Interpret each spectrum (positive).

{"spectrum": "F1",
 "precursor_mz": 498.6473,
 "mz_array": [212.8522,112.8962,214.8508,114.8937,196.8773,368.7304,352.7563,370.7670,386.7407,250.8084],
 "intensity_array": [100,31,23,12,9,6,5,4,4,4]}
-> Reads as inorganic or metal-containing ion. Estimated probability 0.80. Elutes at 0.2 min.

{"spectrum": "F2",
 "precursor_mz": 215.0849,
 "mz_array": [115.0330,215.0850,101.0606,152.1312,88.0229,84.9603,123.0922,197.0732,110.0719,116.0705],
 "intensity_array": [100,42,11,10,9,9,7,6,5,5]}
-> Ion formula probably C9H15N2O2S+. Estimated probability 0.70. Elutes at 1.1 min.
Ranked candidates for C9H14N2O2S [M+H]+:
  4-[(4-methyl-1,3-thiazol-2-yl)amino]pentanoic acid, Cc1csc(NC(C)CCC(=O)O)n1, p=16%
  other, p=84%
Peaks:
  215.0850 C9H15N2O2S+ precursor
  123.0922 C7H11N2+ loss of C2H4O2S
  116.0705 C5H10NO2+ loss of C4H5NS
  115.0330 C4H7N2S+
  101.0606 C5H9O2+
  88.0229 C3H6NS+

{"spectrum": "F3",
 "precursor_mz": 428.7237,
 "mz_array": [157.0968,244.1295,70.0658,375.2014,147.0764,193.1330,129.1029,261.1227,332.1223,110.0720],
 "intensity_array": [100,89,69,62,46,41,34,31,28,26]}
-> Fragments with one fitting formula: 70.0658 C4H8N+. No formula scored well. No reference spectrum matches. Elutes at 1.8 min.

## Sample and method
Sample origin: Homo sapiens
Acquired on: maXis
Time: time point 6
Material: saliva
Extract: methanol
Dataset: SEED - Saliva Metabolomics
MassIVE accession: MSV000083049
